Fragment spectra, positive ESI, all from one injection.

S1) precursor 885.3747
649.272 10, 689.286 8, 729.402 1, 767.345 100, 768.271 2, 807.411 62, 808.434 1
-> Best ion formula, uncertain: C53H59O8P2+. This scan alone may not settle the call. tR 2796 s.

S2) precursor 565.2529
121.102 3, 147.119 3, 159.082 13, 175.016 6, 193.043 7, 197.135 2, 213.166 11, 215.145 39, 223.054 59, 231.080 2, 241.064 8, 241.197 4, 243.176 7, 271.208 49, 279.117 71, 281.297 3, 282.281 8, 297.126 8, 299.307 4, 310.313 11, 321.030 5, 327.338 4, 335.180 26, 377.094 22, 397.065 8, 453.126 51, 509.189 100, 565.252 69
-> Best ion formula, uncertain: C29H43O7P2+. Confidence 0.58. tR 2802 s.
Annotated peaks: 159.082 C11H11O+ | 175.016 C6H8O4P+ | 213.166 C16H21+ | 215.145 C15H19O+ | 223.054 C11H12O3P+ | 241.064 C11H14O4P+ | 241.197 C18H25+ | 243.176 C17H23O+ | 271.208 C19H27O+ | 279.117 C15H20O3P+ | 335.180 C19H28O3P+ | 377.094 C15H23O7P2+ | 453.126 C21H27O7P2+ | 509.189 C25H35O7P2+ (loss of C4H8) | 565.252 C29H43O7P2+ precursor

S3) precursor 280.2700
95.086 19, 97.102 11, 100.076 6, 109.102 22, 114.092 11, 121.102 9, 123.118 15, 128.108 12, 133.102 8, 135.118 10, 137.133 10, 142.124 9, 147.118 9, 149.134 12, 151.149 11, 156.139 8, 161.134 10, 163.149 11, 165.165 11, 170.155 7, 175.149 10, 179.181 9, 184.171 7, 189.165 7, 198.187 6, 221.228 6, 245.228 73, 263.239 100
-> Not annotated. tR 2804 s.

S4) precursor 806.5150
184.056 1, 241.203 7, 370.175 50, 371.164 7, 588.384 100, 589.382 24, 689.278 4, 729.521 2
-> Likely formula C48H69N3O6 ([M+Na]+, ion C48H69N3NaO6+). Class: Benzene and substituted derivatives. This scan alone may not settle the call. Confidence 0.75. tR 2812 s.
Annotated peaks: 370.175 C18H25N3NaO4+
Possible structures for C48H69N3O6 [M+Na]+ (probability): Irganox 3114, CC(C)(C)c1cc(Cn2c(=O)n(Cc3cc(C(C)(C)C)c(O)c(C(C)(C)C)c3)c(=O)n(Cc3cc(C(C)(C)C)c(O)c(C(C)(C)C)c3)c2=O)cc(C(C)(C)C)c1O: 0.30 | other: 0.70

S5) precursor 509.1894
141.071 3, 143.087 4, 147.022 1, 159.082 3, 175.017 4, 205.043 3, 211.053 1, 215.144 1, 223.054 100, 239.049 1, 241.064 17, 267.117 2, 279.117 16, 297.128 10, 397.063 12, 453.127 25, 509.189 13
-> Likely metal adduct ion. Confidence 0.66. tR 2813 s.

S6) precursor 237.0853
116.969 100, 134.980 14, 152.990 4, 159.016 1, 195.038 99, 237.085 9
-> Likely calcium adduct ion: CaC8H21O3S+. Confidence 0.93. tR 2818 s.

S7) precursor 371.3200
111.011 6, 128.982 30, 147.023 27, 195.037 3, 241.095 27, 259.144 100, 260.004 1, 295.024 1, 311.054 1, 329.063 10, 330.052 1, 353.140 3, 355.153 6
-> Ion formula C22H43O4+; adduct and structure open. This scan alone may not settle the call. Some main peaks are unassigned, so the spectrum may be mixed. tR 2820 s.

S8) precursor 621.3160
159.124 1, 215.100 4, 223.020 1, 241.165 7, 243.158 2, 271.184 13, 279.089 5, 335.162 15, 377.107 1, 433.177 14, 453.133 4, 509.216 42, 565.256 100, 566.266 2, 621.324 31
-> Ion formula C33H51O7P2+; adduct and structure open. This scan alone may not settle the call. Some main peaks are unassigned, so the spectrum may be mixed. tR 2825 s.

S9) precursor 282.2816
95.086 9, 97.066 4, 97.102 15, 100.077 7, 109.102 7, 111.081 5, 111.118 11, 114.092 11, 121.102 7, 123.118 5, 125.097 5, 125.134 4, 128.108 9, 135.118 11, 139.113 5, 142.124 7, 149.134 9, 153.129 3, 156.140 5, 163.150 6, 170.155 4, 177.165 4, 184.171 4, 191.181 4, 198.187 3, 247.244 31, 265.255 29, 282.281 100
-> Tentatively the lipid FA 18:1 amide (C18H35NO, [M+H]+). Confidence 0.50. tR 2825 s.
Annotated peaks: 95.086 C7H11+ | 97.066 C6H9O+ | 97.102 C7H13+ | 100.077 C5H10NO+ | 109.102 C8H13+ | 111.081 C7H11O+ | 111.118 C8H15+ | 114.092 C6H12NO+ | 121.102 C9H13+ | 123.118 C9H15+ | 125.097 C8H13O+ | 125.134 C9H17+ | 128.108 C7H14NO+ | 135.118 C10H15+ | 139.113 C9H15O+ | 142.124 C8H16NO+ | 149.134 C11H17+ | 153.129 C10H17O+ | 156.140 C9H18NO+ | 170.155 C10H20NO+ | 184.171 C11H22NO+ (loss of C7H14) | 198.187 C12H24NO+ (loss of C6H12) | 247.244 C18H31+ (loss of H2O + NH3) | 265.255 C18H33O+ (loss of NH3) | 282.281 C18H36NO+ precursor

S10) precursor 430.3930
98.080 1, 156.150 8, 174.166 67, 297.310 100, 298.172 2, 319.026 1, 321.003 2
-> Ion formula C25H52NO4+; adduct and structure open. This scan alone may not settle the call. Some main peaks are unassigned, so the spectrum may be mixed. tR 2831 s.

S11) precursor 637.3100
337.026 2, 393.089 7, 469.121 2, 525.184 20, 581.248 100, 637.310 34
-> Ranked ion formulas (unconfirmed): C33H49O10S+ 0.56. The first would be C33H48O10S as [M+H]+. Under C33H49O10S+: main product ions: 581.248 C29H41O10S+, 525.184 C25H33O10S+, 393.089 C15H21O10S+. Precursor loses C4H8 to 581.248. tR 2831 s.

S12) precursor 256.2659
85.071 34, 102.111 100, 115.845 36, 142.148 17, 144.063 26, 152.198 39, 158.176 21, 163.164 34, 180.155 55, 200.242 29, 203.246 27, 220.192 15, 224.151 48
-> Best ion formula, uncertain: C16H34NO+. This scan alone may not settle the call. Some main peaks are unassigned, so the spectrum may be mixed. tR 2838 s.

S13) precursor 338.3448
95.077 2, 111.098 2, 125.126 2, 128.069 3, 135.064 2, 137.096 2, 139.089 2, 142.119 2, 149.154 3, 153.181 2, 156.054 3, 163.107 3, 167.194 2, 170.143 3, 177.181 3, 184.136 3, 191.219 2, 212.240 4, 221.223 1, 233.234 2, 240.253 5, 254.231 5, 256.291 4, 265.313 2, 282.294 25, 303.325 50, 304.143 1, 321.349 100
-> Ion formula C22H44NO+; adduct and structure open. This scan alone may not settle the call. Some main peaks are unassigned, so the spectrum may be mixed. tR 2864 s.

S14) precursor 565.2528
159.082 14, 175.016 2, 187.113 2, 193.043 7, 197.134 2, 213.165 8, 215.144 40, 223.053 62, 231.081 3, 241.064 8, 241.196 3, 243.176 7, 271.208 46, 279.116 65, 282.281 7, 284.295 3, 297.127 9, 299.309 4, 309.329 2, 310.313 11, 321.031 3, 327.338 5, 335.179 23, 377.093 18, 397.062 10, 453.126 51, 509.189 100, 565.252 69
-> Best ion formula, uncertain: C29H43O7P2+. Confidence 0.58. tR 2870 s.
Annotated peaks: 159.082 C11H11O+ | 213.165 C16H21+ | 215.144 C15H19O+ | 223.053 C11H12O3P+ | 241.064 C11H14O4P+ | 243.176 C17H23O+ | 271.208 C19H27O+ | 279.116 C15H20O3P+ | 297.127 C15H22O4P+ | 335.179 C19H28O3P+ | 377.093 C15H23O7P2+ | 397.062 C17H19O7P2+ | 453.126 C21H27O7P2+ | 509.189 C25H35O7P2+ (loss of C4H8) | 565.252 C29H43O7P2+ precursor

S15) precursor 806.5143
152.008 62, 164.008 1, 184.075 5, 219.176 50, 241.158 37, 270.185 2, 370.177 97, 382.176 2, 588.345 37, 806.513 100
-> Tentatively CC(C)Cc1cc(Cn2c(=O)n(Cc3cc(CC(C)C)c(O)c(C(C)(C)C)c3)c(=O)n(Cc3cc(CC(C)C)c(O)c(C(C)(C)C)c3)c2=O)cc(C(C)(C)C)c1O or a related isomer (C48H69N3O6, [M+Na]+). Class: Benzene and substituted derivatives. Confidence 0.51. tR 2871 s.
Annotated peaks: 152.008 C3H3N3NaO3+ | 184.075 C10H11NNaO+ | 219.176 C15H23O+ | 241.158 C15H22NaO+ | 370.177 C18H25N3NaO4+ | 588.345 C33H47N3NaO5+ | 806.513 C48H69N3NaO6+ precursor
Possible structures for C48H69N3O6 [M+Na]+ (probability): Irganox 3114, CC(C)(C)c1cc(Cn2c(=O)n(Cc3cc(C(C)(C)C)c(O)c(C(C)(C)C)c3)c(=O)n(Cc3cc(C(C)(C)C)c(O)c(C(C)(C)C)c3)c2=O)cc(C(C)(C)C)c1O: 0.30 | CC(C)Cc1cc(Cn2c(=O)n(Cc3cc(CC(C)C)c(O)c(C(C)(C)C)c3)c(=O)n(Cc3cc(CC(C)C)c(O)c(C(C)(C)C)c3)c2=O)cc(C(C)(C)C)c1O: 0.03 | other: 0.67

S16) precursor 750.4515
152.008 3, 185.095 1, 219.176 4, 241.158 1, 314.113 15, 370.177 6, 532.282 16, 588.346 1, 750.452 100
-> Likely formula C44H61N3O6 ([M+Na]+, ion C44H61N3NaO6+). Confidence 0.86. tR 2874 s.
Annotated peaks: 152.008 C3H3N3NaO3+ | 185.095 C11H14NaO+ | 219.176 C15H23O+ | 241.158 C15H22NaO+ | 314.113 C14H17N3NaO4+ | 370.177 C18H25N3NaO4+ | 532.282 C29H39N3NaO5+ | 750.452 C44H61N3NaO6+ precursor
Possible structures for C44H61N3O6 [M+Na]+ (probability): CC(C)(C)c1cc(Cn2c(=O)n(Cc3cc(C(C)(C)C)c(O)c(C(C)(C)C)c3)c(=O)n(Cc3cc(C(C)(C)C)c(O)c(C(C)(C)C)c3)c2=O)ccc1O: 0.24 | CCCCc1cc(O)ccc1Cn1c(=O)n(Cc2cc(CCCC)c(O)c(CCCC)c2)c(=O)n(Cc2cc(CCCC)c(O)c(CCCC)c2)c1=O: 0.03 | other: 0.73

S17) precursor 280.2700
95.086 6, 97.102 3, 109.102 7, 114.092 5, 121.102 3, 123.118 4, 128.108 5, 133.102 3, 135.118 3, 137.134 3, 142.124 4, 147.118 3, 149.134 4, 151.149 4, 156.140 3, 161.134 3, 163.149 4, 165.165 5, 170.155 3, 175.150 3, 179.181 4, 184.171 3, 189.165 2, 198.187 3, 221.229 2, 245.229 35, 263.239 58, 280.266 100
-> No confident match or formula. tR 2879 s.

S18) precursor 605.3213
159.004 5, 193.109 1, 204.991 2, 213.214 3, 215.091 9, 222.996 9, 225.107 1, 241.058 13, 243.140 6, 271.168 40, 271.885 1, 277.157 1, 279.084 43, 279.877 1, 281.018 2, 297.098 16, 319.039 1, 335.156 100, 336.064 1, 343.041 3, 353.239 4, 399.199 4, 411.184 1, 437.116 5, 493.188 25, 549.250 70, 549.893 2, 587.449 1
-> [M+H]+ of C33H50O6P2, probably Bis (2,4-di-tert-butylphenyl) pentaerythritol diphosphite, CC(C)(C)c1ccc(OP2OCC3(CO2)COP(Oc2ccc(C(C)(C)C)cc2C(C)(C)C)OC3)c(C(C)(C)C)c1. This scan alone may not settle the call. Confidence 0.73. tR 2885 s.
Annotated peaks: 243.140 C16H19O2+ | 279.084 C21H11O+ | 335.156 C15H29O4P2+ | 353.239 C17H39O3P2+
Possible structures for C33H50O6P2 [M+H]+ (probability): Bis (2,4-di-tert-butylphenyl) pentaerythritol diphosphite, CC(C)(C)c1ccc(OP2OCC3(CO2)COP(Oc2ccc(C(C)(C)C)cc2C(C)(C)C)OC3)c(C(C)(C)C)c1: 0.73 | other: 0.27

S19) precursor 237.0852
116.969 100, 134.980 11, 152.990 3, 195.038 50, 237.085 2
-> Likely calcium adduct ion: CaC8H21O3S+. Confidence 0.93. tR 2887 s.

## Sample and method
Source: Mus musculus
Acquired on: LTQ Orbitrap Velos
Preparation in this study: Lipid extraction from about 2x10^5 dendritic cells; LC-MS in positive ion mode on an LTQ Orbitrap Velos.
This injection: material: dendritic cells; treatment: West Nile virus wild type (WNV-NY); time: 24 h; method: lipidomics, positive mode, LTQ Orbitrap Velos
Title: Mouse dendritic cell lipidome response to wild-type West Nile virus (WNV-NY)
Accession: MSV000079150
